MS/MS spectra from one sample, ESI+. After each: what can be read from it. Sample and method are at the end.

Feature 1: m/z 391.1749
strong (>30%): 113.024 [C5H5O3+]
medium (5-30%): 103.039 [C4H7O3+] 74.097 239.107 [C16H15O2+] 285.149 [C18H21O3+] 227.108 [C15H15O2+] 157.101 [C12H13+] 211.113 [C15H15O+] 267.138 [C18H19O2+] 225.128 [C16H17O+]
Assignment: C21H27O7+; most likely C21H26O7 as [M+H]+. No structure assigned. RT = 342 s

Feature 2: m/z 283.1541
strong (>30%): 181.086 [C10H13O3+] 107.086 [C8H11+] 113.060 [C6H9O2+] 223.131 163.076 [C10H11O2+] 181.122 205.122 177.091 [C11H13O2+] 125.097 [C8H13O+] 135.081 [C9H11O+]
Assignment: C15H23O5+; most likely C15H22O5 as [M+H]+. No structure assigned. RT = 343 s

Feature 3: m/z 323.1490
strong (>30%): 263.049 203.106 [C13H15O2+] 217.122 [C14H17O2+] 249.033 245.117 [C15H17O3+ (C2H6O3 lost)] 323.148 [C17H23O6+ precursor] 189.091 [C12H13O2+] 263.128 [C15H19O4+ (C2H4O2 lost)] 199.112 [C14H15O+] 231.100
Assignment: C17H23O6+; most likely C17H22O6 as [M+H]+. No structure assigned. RT = 344 s

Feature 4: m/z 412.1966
strong (>30%): 74.097 206.154 [C13H20NO+]
medium (5-30%): 57.071 [C4H9+] 331.153
weak (<5%): 162.128 [C11H16N+] 349.165 [C19H25O6+ (CH5NO2 lost)] 105.070 [C8H9+] 243.138 [C16H19O2+] 317.139 377.161
Assignment: Tentative composition C20H30NO8+. RT = 347 s

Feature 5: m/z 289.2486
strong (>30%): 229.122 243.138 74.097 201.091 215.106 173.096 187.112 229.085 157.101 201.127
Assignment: Small ions: 74.097 C4H12N+. Formula: undetermined. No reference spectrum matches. RT = 349 s

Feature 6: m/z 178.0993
strong (>30%): 178.099 [C8H17ClNO+ precursor] 97.102 [C7H13+ (CH4ClNO lost)] 83.086 [C6H11+ (C2H6ClNO lost)] 55.055 [C4H7+] 125.096
medium (5-30%): 57.071 [C4H9+] 100.113 [C6H14N+ (C2H3ClO lost)] 86.061 [C4H8NO+ (C4H9Cl lost)] 107.086 100.076 [C5H10NO+ (C3H7Cl lost)]
Assignment: C8H17ClNO+; most likely C8H16ClNO as [M+H]+. No structure assigned. RT = 350 s.
Ranked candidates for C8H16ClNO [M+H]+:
  8-chlorooctanamide, NC(=O)CCCCCCCCl: 0.34
  3-chlorooctanamide, CCCCCC(Cl)CC(N)=O: 0.06
  not listed: 0.60

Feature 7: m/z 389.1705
strong (>30%): 287.139 [C16H19N2O3+] 255.113 [C15H15N2O2+] 283.107
medium (5-30%): 315.133 329.148 361.176 227.119 [C14H15N2O+] 213.104 200.094 241.096
Assignment: C20H25N2O6+; most likely C20H24N2O6 as [M+H]+. No structure assigned. RT = 354 s

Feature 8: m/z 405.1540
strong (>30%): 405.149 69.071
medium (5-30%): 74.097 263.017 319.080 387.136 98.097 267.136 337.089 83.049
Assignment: Small ions: 98.097 C6H12N+, 83.049 C5H7O+, 74.097 C4H12N+, 69.071 C5H9+. Formula: undetermined. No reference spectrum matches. RT = 354 s

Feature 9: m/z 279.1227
strong (>30%): 261.075 173.096 [C12H13O+] 219.101 145.101 [C11H13+] 159.080 [C11H11O+] 201.091 [C13H13O2+ (C2H6O3 lost)] 233.116 191.106 [C12H15O2+ (C3H4O3 lost)] 159.117 [C12H15+] 279.124 [C15H19O5+ precursor]
Assignment: Composition C15H19O5+; not identified further. RT = 355 s

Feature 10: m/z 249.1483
strong (>30%): 249.149 [C15H21O3+ precursor] 189.091 [C12H13O2+ (C3H8O lost)] 161.096 [C11H13O+ (C4H8O2 lost)] 175.112 [C12H15O+ (C3H6O2 lost)] 189.127 [C13H17O+ (C2H4O2 lost)] 203.107 [C13H15O2+ (C2H6O lost)] 119.086 [C9H11+] 147.081 [C10H11O+] 175.075 [C11H11O2+ (C4H10O lost)] 133.101 [C10H13+]
Assignment: C15H21O3+; most likely C15H20O3 as [M+H]+. No structure assigned. RT = 356 s

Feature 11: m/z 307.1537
strong (>30%): 307.154 [C17H23O5+ precursor] 173.096 [C12H13O+] 187.112 [C13H15O+] 201.092 [C13H13O2+] 229.123 [C15H17O2+ (C2H6O3 lost)] 201.128 [C14H17O+] 247.131 215.106 [C14H15O2+ (C3H8O3 lost)] 159.080 [C11H11O+] 261.149 [C16H21O3+ (CH2O2 lost)]
Assignment: C17H23O5+; most likely C17H22O5 as [M+H]+. No structure assigned. RT = 357 s

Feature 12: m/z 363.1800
strong (>30%): 74.097 363.181 [C20H27O6+ precursor] 257.118 [C16H17O3+] 173.096 [C12H13O+] 211.112 [C15H15O+] 229.122 [C15H17O2+] 257.148 285.149 [C18H21O3+ (C2H6O3 lost)] 285.112 [C17H17O4+ (C3H10O2 lost)] 197.097 [C14H13O+]
Assignment: C20H27O6+; most likely C20H26O6 as [M+H]+. No structure assigned. RT = 357 s

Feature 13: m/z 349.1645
strong (>30%): 317.096 275.085 349.165 [C19H25O6+ precursor] 243.137
medium (5-30%): 285.148 215.106 [C14H15O2+] 201.091 [C13H13O2+] 331.154 [C19H23O5+ (H2O lost)] 229.122 [C15H17O2+] 289.104
Assignment: C19H25O6+; most likely C19H24O6 as [M+H]+. No structure assigned. RT = 358 s

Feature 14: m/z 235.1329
strong (>30%): 175.087 235.133 [C14H19O3+ precursor] 203.106 [C13H15O2+ (CH4O lost)] 175.112 [C12H15O+ (C2H4O2 lost)] 147.081 [C10H11O+ (C4H8O2 lost)] 161.096 [C11H13O+ (C3H6O2 lost)] 119.086 [C9H11+] 189.127 [C13H17O+ (CH2O2 lost)] 133.101 [C10H13+]
medium (5-30%): 189.091 [C12H13O2+ (C2H6O lost)]
Assignment: C14H19O3+; most likely C14H18O3 as [M+H]+. No structure assigned. RT = 359 s

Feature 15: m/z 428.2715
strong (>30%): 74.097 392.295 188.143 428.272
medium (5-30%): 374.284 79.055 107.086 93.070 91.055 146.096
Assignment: Small ions: 146.096 C10H12N+, 107.086 C8H11+, 93.070 C7H9+, 91.055 C7H7+, 79.055 C6H7+, 74.097 C4H12N+. Formula: undetermined. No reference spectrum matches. RT = 364 s

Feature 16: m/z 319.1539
strong (>30%): 319.153 [C18H23O5+ precursor] 259.132 273.148 213.128 [C15H17O+] 157.101 [C12H13+] 185.096 [C13H13O+] 199.112 [C14H15O+] 171.117 [C13H15+] 241.122 213.091 [C14H13O2+]
Assignment: Composition C18H23O5+; not identified further. RT = 366 s

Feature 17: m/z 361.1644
strong (>30%): 361.165 [C20H25O6+ precursor] 283.133 [C18H19O3+ (C2H6O3 lost)] 297.149 [C19H21O3+ (CH2O2 + H2O lost)] 315.159 [C19H23O4+ (CH2O2 lost)] 301.144 [C18H21O4+ (C2H4O2 lost)] 183.117 [C14H15+] 227.107 [C15H15O2+] 255.138 [C17H19O2+] 199.111 [C14H15O+] 241.123 [C16H17O2+]
Assignment: C20H25O6+; most likely C20H24O6 as [M+H]+. No structure assigned. RT = 370 s

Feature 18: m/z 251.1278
strong (>30%): 251.127 [C14H19O4+ precursor] 209.117 125.024 [C6H5O3+] 193.086 [C11H13O3+ (C3H6O lost)] 191.107 [C12H15O2+ (C2H4O2 lost)] 205.122 [C13H17O2+ (CH2O2 lost)] 145.101 [C11H13+] 177.091 [C11H13O2+ (C3H6O2 lost)] 149.096 [C10H13O+] 191.070 [C11H11O3+ (C3H8O lost)]
Assignment: Composition C14H19O4+; not identified further. RT = 373 s

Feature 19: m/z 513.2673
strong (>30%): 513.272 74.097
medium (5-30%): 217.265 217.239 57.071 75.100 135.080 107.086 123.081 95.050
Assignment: Small ions: 123.081 C8H11O+, 107.086 C8H11+, 95.050 C6H7O+, 74.097 C4H12N+. Formula: undetermined. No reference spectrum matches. RT = 376 s

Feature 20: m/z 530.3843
strong (>30%): 378.264 [C22H36NO4+] 74.097 [C4H12N+]
medium (5-30%): 530.385 [C32H52NO5+ precursor] 360.253
weak (<5%): 190.158 57.070 119.086 125.060 334.238 352.246
Assignment: Tentative composition C32H52NO5+. RT = 376 s

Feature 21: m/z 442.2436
strong (>30%): 74.097 59.050 [C3H7O+]
medium (5-30%): 117.091 [C6H13O2+] 57.071 [C4H9+]
weak (<5%): 57.034 [C3H5O+] 95.049 109.065 303.318 175.134
Assignment: Tentative composition C22H36NO8+. A better scan would help confirm this. RT = 377 s

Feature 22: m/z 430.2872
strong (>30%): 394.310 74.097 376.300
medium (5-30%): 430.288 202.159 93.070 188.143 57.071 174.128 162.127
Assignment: Small ions: 174.128 C12H16N+, 93.070 C7H9+, 74.097 C4H12N+. Formula candidates: C27H41ClNO+ (score 0.26, explains 78%). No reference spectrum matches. RT = 378 s

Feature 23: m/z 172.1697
strong (>30%): 172.170 [C10H22NO+ precursor]
medium (5-30%): 148.977 114.092 [C6H12NO+ (C4H10 lost)] 130.123 [C7H16NO+ (C3H6 lost)] 129.115 112.112 [C7H14N+ (C3H8O lost)]
weak (<5%): 130.967 89.940 107.951 125.961
Assignment: Composition C10H22NO+; not identified further. RT = 379 s

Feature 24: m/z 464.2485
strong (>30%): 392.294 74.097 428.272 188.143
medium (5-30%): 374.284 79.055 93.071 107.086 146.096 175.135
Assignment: Tentative composition C21H38NO10+. The call may need more than this one scan. Much of the strong signal is not assigned to this ion. RT = 382 s

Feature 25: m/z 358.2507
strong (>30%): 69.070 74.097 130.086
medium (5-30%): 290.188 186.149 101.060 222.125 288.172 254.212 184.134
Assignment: Reads as calcium adduct ion (CaC17H38N2O3+). RT = 388 s

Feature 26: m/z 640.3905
strong (>30%): 121.065 [C8H9O+ (piece *CCOc1ccccc1)] 89.060 [C4H9O2+ (piece *CCOCCO)]
medium (5-30%): 133.086 [C6H13O3+ (piece *CCOCCOCCO)] 165.091 [C10H13O2+ (piece *CCOCCOc1ccccc1)] 93.070 [C7H9+] 74.097 87.045 [C4H7O2+] 147.080 [C10H11O+] 91.055 [C7H7+] 209.117 [C12H17O3+ (piece *CCOCCOCCOc1ccccc1)]
Assignment: Likely OCCOCCOCCOCCOCCOCCOCCOCCOCCOCCOCCOCCOc1ccccc1 (C30H54O13, [M+NH4]+). Class: Phenol ethers. RT = 392 s.
Ranked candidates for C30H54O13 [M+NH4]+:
  OCCOCCOCCOCCOCCOCCOCCOCCOCCOCCOCCOCCOc1ccccc1: 0.74
  not listed: 0.26

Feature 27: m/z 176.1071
strong (>30%): 176.107 [C11H14NO+ precursor]
medium (5-30%): 161.084 [C10H11NO+•] 158.096 [C11H12N+ (H2O lost)]
weak (<5%): 120.089 106.073
Assignment: C11H14NO+; most likely C11H13NO as [M+H]+. No structure assigned. RT = 395 s.
Ranked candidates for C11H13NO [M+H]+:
  P-Dimethylaminocinnamaldehyde, CN(C)c1ccc(C=CC=O)cc1: 0.24
  2,4,7-trimethyl-1H-indol-6-ol, Cc1cc2c(C)cc(O)c(C)c2[nH]1: 0.04
  not listed: 0.72

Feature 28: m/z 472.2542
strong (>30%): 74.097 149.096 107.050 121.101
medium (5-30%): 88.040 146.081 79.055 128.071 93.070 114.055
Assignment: Formula candidates: C23H38NO9+ (score 0.84, explains 83%). If C23H38NO9+: assigned ions: 149.096 C10H13O+, 121.101 C9H13+, 107.050 C7H7O+, 93.070 C7H9+, 79.055 C6H7+. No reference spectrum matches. RT = 395 s

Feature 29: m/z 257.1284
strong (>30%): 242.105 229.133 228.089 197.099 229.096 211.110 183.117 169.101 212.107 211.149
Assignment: Losses from the precursor: CH3NO to 212.107. Small ions: 169.101 C13H13+. Formula: undetermined. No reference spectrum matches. RT = 398 s

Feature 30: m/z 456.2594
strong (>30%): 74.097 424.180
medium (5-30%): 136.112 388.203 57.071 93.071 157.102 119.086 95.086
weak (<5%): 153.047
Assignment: Small ions: 157.102 C12H13+, 136.112 C9H14N+, 119.086 C9H11+, 95.086 C7H11+, 93.071 C7H9+, 74.097 C4H12N+. Formula: undetermined. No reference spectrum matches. RT = 399 s

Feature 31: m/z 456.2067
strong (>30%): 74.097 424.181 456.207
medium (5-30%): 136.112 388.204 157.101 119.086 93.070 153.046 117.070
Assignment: Losses from the precursor: CH4O to 424.181. Small ions: 157.101 C12H13+, 136.112 C9H14N+, 119.086 C9H11+, 117.070 C9H9+, 93.070 C7H9+, 74.097 C4H12N+. Formula: undetermined. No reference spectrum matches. RT = 400 s

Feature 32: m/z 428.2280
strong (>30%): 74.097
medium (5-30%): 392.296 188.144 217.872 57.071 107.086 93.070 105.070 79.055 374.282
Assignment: Formula candidates: C21H34NO8+ (score 0.63, explains 58%). If C21H34NO8+: assigned ions: 188.144 C13H18N+, 107.086 C8H11+, 105.070 C8H9+, 93.070 C7H9+, 79.055 C6H7+, 57.071 C4H9+. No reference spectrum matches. RT = 401 s

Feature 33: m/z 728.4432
strong (>30%): 121.065 [C8H9O+] 89.060 [C4H9O2+] 133.086 [C6H13O3+]
medium (5-30%): 165.091 [C10H13O2+] 93.070 [C7H9+] 87.045 [C4H7O2+] 219.107 74.097 147.081 [C10H11O+] 209.117
Assignment: [M+NH4]+ of C34H62O15; best candidate, uncertain: OCCOCCOCCOCCOCCOCCOCCOCCOCCOCCOCCOCCOCCOCCOc1ccccc1. Class: Phenol ethers. RT = 401 s.
Ranked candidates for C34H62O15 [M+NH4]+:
  OCCOCCOCCOCCOCCOCCOCCOCCOCCOCCOCCOCCOCCOCCOc1ccccc1: 0.64
  not listed: 0.36

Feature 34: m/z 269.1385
strong (>30%): 209.080 [C11H13O4+ (C3H8O lost)] 167.070 [C9H11O3+] 163.075 [C10H11O2+] 167.034 [C8H7O4+] 181.086 [C10H13O3+ (C4H8O2 lost)]
medium (5-30%): 135.081 [C9H11O+] 149.060 [C9H9O2+] 121.065 [C8H9O+] 149.096 [C10H13O+] 195.100
Assignment: C14H21O5+; most likely C14H20O5 as [M+H]+. No structure assigned. RT = 402 s

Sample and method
Source given for the study: environmental samples
Acquired on: Q Exactive HF
Preparation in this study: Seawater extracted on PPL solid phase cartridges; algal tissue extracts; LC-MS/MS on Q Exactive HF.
Sample metadata: water position: Benthos; extract: PPL solid phase extraction; setting: kelp forest site 1; material: seawater dissolved organic matter
Title: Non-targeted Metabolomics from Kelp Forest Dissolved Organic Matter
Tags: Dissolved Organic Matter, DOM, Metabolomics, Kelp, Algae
